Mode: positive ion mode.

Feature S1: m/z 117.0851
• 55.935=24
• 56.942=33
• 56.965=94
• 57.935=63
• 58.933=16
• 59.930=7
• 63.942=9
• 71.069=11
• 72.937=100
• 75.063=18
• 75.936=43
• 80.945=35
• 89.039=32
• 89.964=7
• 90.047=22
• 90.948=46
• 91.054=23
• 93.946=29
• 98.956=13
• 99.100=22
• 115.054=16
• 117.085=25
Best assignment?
Formula: undetermined. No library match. Energy setting: 50.

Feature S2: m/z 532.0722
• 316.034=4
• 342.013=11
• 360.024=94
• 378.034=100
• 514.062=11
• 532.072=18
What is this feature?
Losses from the precursor: H2O to 514.062. Candidate ion formulas, none certain: C23H23BrN3O7+ (100% of fragment height). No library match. Energy setting: 20.

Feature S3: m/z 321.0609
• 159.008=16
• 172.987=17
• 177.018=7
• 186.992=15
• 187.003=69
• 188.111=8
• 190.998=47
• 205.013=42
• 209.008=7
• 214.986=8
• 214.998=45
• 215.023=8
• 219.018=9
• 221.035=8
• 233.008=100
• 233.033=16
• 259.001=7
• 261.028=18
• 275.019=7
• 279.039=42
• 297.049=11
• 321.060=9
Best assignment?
Tentative composition C15H13O8+. Confidence 0.88. Energy setting: 20.
Annotated peaks: 177.018: C9H5O4+ | 209.008: C9H5O6+ | 275.019: C13H7O7+ | 321.060: C15H13O8+ precursor

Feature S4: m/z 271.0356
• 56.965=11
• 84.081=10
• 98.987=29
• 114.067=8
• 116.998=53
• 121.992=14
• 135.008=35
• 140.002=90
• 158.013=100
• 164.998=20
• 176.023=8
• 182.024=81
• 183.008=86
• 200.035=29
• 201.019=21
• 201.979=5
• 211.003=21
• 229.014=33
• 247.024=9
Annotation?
Small ions: 114.067 C4H8N3O+. Formula: undetermined. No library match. Energy setting: 40.

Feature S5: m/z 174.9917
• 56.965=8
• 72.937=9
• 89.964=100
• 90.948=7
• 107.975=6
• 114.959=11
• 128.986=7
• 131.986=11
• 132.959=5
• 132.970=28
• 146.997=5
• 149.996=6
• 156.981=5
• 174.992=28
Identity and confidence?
Reads as inorganic or metal-containing ion. Confidence 0.80. Energy setting: 25.

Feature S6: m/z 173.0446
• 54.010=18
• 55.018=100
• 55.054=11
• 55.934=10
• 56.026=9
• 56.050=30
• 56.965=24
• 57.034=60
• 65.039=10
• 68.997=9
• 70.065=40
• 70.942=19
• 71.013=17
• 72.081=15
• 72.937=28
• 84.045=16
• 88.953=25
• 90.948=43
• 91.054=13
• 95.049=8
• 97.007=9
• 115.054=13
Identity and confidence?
Small ions: 95.049 C6H7O+, 71.013 C3H3O2+, 65.039 C5H5+, 57.034 C3H5O+, 55.054 C4H7+, 55.018 C3H3O+. Formula: undetermined. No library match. Energy setting: 80.

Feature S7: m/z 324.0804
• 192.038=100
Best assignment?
Tentative composition C11H15N3NaO7+. Confidence 0.53. Energy setting: 25.
Ranked candidates for C11H15N3O7 [M+Na]+: 0.08 CC(=O)Nc1cn(C2OC(CO)C(O)C2O)c(=O)[nH]c1=O | 0.06 5-Carbamoylmethyl uridine, NC(=O)Cc1cn(C2OC(CO)C(O)C2O)c(=O)[nH]c1=O | 0.06 O=C(O)CNc1ccn(C2OC(CO)C(O)C2O)c(=O)n1 (in silico) | 0.80 something else
Annotated peaks: 192.038: C6H7N3NaO3+

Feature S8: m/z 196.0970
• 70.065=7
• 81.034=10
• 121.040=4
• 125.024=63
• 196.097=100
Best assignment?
[M+H]+ of C10H13NO3; best candidate, uncertain: 5-(pyrrolidin-1-ylmethyl)furan-2-carboxylic acid, O=C(O)c1ccc(CN2CCCC2)o1. Confidence 0.68. Energy setting: 15.
Ranked candidates for C10H13NO3 [M+H]+: 0.68 5-(pyrrolidin-1-ylmethyl)furan-2-carboxylic acid, O=C(O)c1ccc(CN2CCCC2)o1 | 0.03 4-(pyrrolidin-1-ylmethyl)furan-2-carboxylic acid, O=C(O)c1cc(CN2CCCC2)co1 | 0.29 something else
Annotated peaks: 70.065: C4H8N+ | 81.034: C5H5O+ | 125.024: C6H5O3+ | 196.097: C10H14NO3+ precursor

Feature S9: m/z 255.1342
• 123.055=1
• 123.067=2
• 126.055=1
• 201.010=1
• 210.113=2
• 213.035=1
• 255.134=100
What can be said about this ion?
Ion formula C12H19N2O4+; adduct and structure open. A better scan would help confirm this. Energy setting: 10.

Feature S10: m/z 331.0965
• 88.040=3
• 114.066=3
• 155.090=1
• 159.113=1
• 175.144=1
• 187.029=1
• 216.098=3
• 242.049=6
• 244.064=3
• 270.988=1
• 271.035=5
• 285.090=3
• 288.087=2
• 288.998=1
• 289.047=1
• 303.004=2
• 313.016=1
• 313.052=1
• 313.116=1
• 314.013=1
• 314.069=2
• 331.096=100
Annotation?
Tentative composition C13H19N2O6S+. Energy setting: 10.

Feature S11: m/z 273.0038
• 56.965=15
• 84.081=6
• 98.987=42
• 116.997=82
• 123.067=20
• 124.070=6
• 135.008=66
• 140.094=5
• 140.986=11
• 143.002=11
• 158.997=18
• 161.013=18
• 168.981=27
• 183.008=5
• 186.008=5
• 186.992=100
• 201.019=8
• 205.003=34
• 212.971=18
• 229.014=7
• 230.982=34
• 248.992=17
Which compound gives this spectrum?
Reads as calcium adduct ion (CaC7H9N2O7+). Confidence 0.71. Energy setting: 30.

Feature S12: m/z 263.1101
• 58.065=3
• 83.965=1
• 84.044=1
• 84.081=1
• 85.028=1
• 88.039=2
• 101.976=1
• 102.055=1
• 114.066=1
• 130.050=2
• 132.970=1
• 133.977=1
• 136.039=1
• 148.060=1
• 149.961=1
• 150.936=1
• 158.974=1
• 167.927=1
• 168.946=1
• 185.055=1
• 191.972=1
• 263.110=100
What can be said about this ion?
Small ions: 136.039 C7H6NO2+, 130.050 C5H8NO3+, 114.066 C4H8N3O+, 102.055 C4H8NO2+, 88.039 C3H6NO2+, 85.028 C4H5O2+, 84.081 C5H10N+, 84.044 C4H6NO+, 58.065 C3H8N+. Possible markers: 84.081 (lysine or pipecolate immonium), 84.044 (glutamate or glutamine fragment). Formula: undetermined. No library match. Energy setting: 30.

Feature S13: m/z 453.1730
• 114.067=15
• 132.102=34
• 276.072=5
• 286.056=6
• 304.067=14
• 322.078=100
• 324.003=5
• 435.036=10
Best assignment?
Small ions: 132.102 C6H14NO2+, 114.067 C4H8N3O+. Formula: undetermined. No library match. Energy setting: 10.

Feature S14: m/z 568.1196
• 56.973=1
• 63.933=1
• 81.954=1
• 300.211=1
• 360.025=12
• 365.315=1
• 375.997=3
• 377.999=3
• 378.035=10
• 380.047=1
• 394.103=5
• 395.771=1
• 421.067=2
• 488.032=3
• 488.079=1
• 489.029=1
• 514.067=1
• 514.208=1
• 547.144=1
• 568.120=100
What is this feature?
Candidate ion formulas, none certain: C22H28NNaO13P+ (58% of fragment height); C17H32NO16P2+ (58% of fragment height). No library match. Energy setting: 10.

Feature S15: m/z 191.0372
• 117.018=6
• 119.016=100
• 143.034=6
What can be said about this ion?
Ion C7H11O4S+, likely [M+H]+ of C7H10O4S; structure open. Confidence 0.76. Energy setting: 15.
Annotated peaks: 117.018: C4H5O4+ | 119.016: C4H7O2S+ | 143.034: C6H7O4+

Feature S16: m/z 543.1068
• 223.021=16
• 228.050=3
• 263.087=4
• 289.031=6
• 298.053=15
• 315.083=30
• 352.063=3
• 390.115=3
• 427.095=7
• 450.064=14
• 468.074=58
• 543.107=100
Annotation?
Losses from the precursor: C2H5NO2 to 468.074. Candidate ion formulas, none certain: C17H27N4O12S2+ (100% of fragment height). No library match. Energy setting: 15.

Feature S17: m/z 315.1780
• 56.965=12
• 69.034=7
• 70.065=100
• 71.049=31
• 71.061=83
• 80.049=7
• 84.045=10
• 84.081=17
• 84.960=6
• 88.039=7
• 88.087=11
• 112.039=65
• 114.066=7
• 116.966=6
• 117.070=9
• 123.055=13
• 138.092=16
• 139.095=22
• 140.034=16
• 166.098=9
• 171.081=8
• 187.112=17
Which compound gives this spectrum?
Small ions: 166.098 C8H12N3O+, 138.092 C8H12NO+, 123.055 C6H7N2O+, 117.070 C9H9+, 114.066 C4H8N3O+, 112.039 C5H6NO2+, 88.087 C3H10N3+, 88.039 C3H6NO2+, 84.081 C5H10N+, 84.045 C4H6NO+, 80.049 C5H6N+, 71.061 C3H7N2+, 71.049 C4H7O+, 70.065 C4H8N+, 69.034 C4H5O+. Possible markers: 84.081 (lysine or pipecolate immonium), 70.065 (proline immonium). Candidate ion formulas, none certain: C12H23N6O4+ (86% of fragment height). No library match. Energy setting: 60.

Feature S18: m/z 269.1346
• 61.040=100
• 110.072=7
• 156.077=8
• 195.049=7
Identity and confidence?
Small ions: 156.077 C6H10N3O2+, 110.072 C5H8N3+. Candidate ion formulas, none certain: C9H21N2O7+ (49% of fragment height). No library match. Energy setting: 20.

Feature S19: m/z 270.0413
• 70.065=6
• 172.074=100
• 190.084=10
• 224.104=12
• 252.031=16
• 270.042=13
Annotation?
Tentative composition C9H13NNaO5S+. Confidence 0.67. Energy setting: 20.
Annotated peaks: 70.065: C4H8N+ | 172.074: C9H11NNaO+ | 190.084: C9H13NNaO2+ | 252.031: C9H11NNaO4S+ | 270.042: C9H13NNaO5S+ precursor

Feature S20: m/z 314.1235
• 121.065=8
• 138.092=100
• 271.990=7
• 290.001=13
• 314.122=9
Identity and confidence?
Tentative composition C14H20NO7+. A better scan would help confirm this. Confidence 0.82. Energy setting: 20.
Annotated peaks: 121.065: C8H9O+ | 138.092: C8H12NO+ | 314.122: C14H20NO7+ precursor

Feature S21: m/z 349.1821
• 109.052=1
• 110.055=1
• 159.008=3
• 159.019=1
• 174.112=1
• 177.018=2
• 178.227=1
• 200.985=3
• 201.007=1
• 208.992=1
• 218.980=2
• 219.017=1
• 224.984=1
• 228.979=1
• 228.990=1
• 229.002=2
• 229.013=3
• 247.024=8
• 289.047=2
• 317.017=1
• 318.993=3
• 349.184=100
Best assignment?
Formula: undetermined. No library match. Energy setting: 20.

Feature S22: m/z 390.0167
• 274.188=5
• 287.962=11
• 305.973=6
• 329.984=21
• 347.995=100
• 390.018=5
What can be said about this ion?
Formula: undetermined. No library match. Energy setting: 20.

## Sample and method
Source given for the study: Homo sapiens
Study: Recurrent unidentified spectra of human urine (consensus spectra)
